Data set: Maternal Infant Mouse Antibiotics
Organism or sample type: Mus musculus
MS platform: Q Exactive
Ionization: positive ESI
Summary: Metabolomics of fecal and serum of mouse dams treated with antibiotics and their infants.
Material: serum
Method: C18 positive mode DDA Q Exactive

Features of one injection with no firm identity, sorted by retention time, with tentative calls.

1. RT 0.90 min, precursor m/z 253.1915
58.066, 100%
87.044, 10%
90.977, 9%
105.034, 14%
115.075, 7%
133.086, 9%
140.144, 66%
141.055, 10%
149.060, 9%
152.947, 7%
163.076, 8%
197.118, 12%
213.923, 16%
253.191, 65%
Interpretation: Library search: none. Candidate ion formulas, none certain: C14H25N2O2+ (47% of fragment height). Fragments with one fitting formula: 140.144 C9H18N+, 115.075 C6H11O2+, 87.044 C4H7O2+, 58.066 C3H8N+.

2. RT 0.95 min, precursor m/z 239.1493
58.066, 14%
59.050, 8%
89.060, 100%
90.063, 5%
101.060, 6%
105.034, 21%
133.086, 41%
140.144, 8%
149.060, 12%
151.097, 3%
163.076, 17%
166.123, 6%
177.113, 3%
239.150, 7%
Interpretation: Tentatively pentaethylene glycol, OCCOCCOCCOCCOCCO (C10H22O6, [M+H]+). Confidence 0.63.
Peak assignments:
  239.150 = C10H23O6+ (precursor)
  133.086 = C6H13O3+
  105.034 = C7H5O+
  101.060 = C5H9O2+
  89.060 = C4H9O2+
  59.050 = C3H7O+
Ranked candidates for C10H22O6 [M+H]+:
  pentaethylene glycol, OCCOCCOCCOCCOCCO 63%
  not listed 37%

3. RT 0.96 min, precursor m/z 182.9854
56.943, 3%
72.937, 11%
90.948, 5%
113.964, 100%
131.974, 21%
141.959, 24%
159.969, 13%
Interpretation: Reads as inorganic or metal-containing ion. Confidence 0.80.

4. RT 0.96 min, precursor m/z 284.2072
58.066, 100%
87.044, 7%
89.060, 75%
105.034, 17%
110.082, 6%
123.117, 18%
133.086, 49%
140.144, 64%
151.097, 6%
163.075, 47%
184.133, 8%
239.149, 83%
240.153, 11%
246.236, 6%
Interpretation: Composition C12H30NO6+; not identified further. This scan alone may not settle the call. Confidence 0.96.
Peak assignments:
  239.149 = C10H23O6+ (loss of C2H7N)
  184.133 = C10H18NO2+
  151.097 = C6H15O4+
  133.086 = C6H13O3+
  123.117 = C9H15+
  105.034 = C7H5O+
  89.060 = C4H9O2+
  87.044 = C4H7O2+

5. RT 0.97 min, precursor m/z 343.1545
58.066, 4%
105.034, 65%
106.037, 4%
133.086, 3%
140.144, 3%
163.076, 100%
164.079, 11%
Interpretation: Tentatively Di(propylene glycol) dibenzoate, CC(COCC(C)OC(=O)c1ccccc1)OC(=O)c1ccccc1 (C20H22O5, [M+H]+). Confidence 0.61.
Peak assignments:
  163.076 = C10H11O2+
  105.034 = C7H5O+
Ranked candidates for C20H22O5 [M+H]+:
  Di(propylene glycol) dibenzoate, CC(COCC(C)OC(=O)c1ccccc1)OC(=O)c1ccccc1 61%
  2-(2-benzoyloxypropoxy)propyl benzoate, CC(COC(=O)c1ccccc1)OCC(C)OC(=O)c1ccccc1 11%
  3-(3-benzoyloxypropoxy)propyl benzoate, O=C(OCCCOCCCOC(=O)c1ccccc1)c1ccccc1 10%
  2-(1-benzoyloxypropan-2-yloxy)propyl benzoate, CC(COC(=O)c1ccccc1)OC(C)COC(=O)c1ccccc1 9%
  not listed 9%

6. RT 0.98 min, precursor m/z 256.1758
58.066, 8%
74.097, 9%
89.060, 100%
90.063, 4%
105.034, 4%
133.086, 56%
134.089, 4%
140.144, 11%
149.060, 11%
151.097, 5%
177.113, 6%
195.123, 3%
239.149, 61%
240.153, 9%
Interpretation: [M+NH4]+ of C10H22O6, probably pentaethylene glycol, OCCOCCOCCOCCOCCO. Confidence 0.89.
Peak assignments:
  239.149 = C10H23O6+ (loss of NH3)
  177.113 = C8H17O4+ (loss of C2H9NO2)
  151.097 = C6H15O4+
  133.086 = C6H13O3+
  105.034 = C7H5O+
  89.060 = C4H9O2+
Ranked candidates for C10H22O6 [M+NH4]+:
  pentaethylene glycol, OCCOCCOCCOCCOCCO 89%
  not listed 11%

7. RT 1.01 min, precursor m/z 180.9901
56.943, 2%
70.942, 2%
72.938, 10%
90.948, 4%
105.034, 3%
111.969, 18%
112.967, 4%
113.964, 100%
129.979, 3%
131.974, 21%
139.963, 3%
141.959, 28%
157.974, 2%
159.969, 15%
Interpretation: Reads as inorganic or metal-containing ion. Confidence 0.80.

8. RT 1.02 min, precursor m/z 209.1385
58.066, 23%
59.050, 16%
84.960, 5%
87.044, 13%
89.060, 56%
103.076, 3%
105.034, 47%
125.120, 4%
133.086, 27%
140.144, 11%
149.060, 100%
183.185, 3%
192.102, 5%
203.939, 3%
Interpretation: Composition C9H21O5+; not identified further.
